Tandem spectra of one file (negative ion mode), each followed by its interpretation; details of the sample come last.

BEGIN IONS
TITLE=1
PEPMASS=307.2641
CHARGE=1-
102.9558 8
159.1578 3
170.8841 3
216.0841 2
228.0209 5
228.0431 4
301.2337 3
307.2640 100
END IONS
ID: Best ion formula, uncertain: C20H35O2-. A better scan would help confirm this. Elutes at 4.8 min. CE 25.

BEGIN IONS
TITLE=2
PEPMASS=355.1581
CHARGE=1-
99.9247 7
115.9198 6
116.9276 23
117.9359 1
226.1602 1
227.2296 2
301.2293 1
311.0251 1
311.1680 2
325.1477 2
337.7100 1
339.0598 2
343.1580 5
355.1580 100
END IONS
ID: Likely iron adduct ion: FeC17H31O4-. Elutes at 4.9 min. CE 25.

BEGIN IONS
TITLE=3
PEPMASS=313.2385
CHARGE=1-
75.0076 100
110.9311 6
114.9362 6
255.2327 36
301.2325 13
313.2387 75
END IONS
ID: Best ion formula, uncertain: C18H33O4-. Elutes at 4.9 min. CE 25.

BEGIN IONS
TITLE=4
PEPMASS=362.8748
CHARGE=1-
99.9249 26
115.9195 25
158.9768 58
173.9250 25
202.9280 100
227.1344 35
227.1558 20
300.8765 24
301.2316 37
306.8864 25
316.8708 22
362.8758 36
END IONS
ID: Reads as inorganic or metal-containing ion. Elutes at 4.9 min. CE 25.

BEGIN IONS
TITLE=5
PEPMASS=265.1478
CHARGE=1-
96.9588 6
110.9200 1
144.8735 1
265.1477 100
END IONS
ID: Best ion formula, uncertain: C12H25O4S-. Elutes at 4.9 min. CE 25.

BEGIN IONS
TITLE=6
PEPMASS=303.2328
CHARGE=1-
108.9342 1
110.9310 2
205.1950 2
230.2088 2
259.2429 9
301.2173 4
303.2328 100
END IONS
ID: [M-H]- of FA 20:4, C20H32O2. Elutes at 4.9 min. CE 25.

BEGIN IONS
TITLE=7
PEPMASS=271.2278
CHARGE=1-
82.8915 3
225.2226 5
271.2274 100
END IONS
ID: Composition C16H31O3-; not identified further. Likely class: Fatty Acyls. A better scan would help confirm this. Elutes at 4.9 min. CE 25.
Annotated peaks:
  225.2226 C15H29O- (CH2O2 lost)
  271.2274 C16H31O3- (precursor)

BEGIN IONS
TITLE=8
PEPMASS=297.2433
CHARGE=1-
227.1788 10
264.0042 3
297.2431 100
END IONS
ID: Best ion formula, uncertain: C18H33O3-. A better scan would help confirm this. Elutes at 4.9 min. CE 25.

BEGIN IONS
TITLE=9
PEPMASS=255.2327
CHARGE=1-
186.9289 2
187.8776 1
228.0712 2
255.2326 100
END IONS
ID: Reads as inorganic or metal-containing ion. A better scan would help confirm this. Elutes at 4.9 min. CE 25.

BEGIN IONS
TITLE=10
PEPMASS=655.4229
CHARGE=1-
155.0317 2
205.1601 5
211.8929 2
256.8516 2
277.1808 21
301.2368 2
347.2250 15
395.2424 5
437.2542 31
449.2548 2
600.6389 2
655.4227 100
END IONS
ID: Tentatively CC(C)(C)c1cc(CCC(=O)OCC(CO)(CO)COC(=O)CCc2cc(C(C)(C)C)c(O)c(C(C)(C)C)c2)cc(C(C)(C)C)c1O or a related isomer (C39H60O8, [M-H]-). Likely class: Benzene and substituted derivatives. Elutes at 4.9 min. CE 25.
Annotated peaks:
  205.1601 C14H21O-
  277.1808 C17H25O3-
  395.2424 C22H35O6-
  437.2542 C24H37O7-
  449.2548 C25H37O7-
  655.4227 C39H59O8- (precursor)
Chance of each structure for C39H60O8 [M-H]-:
  CC(C)(C)c1cc(CCC(=O)OCC(CO)(CO)COC(=O)CCc2cc(C(C)(C)C)c(O)c(C(C)(C)C)c2)cc(C(C)(C)C)c1O: 38%
  none of these: 62%

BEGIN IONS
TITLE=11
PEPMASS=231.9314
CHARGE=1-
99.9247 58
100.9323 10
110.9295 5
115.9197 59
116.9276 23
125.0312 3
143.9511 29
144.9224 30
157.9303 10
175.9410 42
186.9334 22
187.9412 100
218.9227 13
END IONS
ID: Reads as inorganic or metal-containing ion. Elutes at 4.9 min. CE 25.

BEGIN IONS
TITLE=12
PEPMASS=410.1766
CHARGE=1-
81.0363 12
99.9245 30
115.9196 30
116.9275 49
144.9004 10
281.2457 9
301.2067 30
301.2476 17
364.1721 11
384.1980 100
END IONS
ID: Likely iron adduct ion: FeC17H37NO4Cl-. Elutes at 5.0 min. CE 25.

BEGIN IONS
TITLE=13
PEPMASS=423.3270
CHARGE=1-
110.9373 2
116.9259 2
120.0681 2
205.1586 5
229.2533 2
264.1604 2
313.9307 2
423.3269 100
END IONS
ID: Likely formula C29H44O2 ([M-H]-, ion C29H43O2-). Elutes at 5.0 min. CE 25.

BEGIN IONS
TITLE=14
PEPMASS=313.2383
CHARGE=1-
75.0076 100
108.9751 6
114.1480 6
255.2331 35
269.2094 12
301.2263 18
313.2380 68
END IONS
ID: Best ion formula, uncertain: C18H33O4-. A better scan would help confirm this. Elutes at 5.0 min. CE 25.

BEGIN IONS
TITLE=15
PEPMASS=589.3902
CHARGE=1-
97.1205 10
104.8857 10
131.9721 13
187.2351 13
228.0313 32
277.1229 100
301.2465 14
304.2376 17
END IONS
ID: Composition C30H57N2O7S-; not identified further. Likely class: Fatty Acyls. A better scan would help confirm this. Elutes at 5.0 min. CE 25.

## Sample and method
Acquired on: Thermo Q Exactive Plus Orbitrap
Method: negative mode, reversed phase C18
Run type: pooled QC
This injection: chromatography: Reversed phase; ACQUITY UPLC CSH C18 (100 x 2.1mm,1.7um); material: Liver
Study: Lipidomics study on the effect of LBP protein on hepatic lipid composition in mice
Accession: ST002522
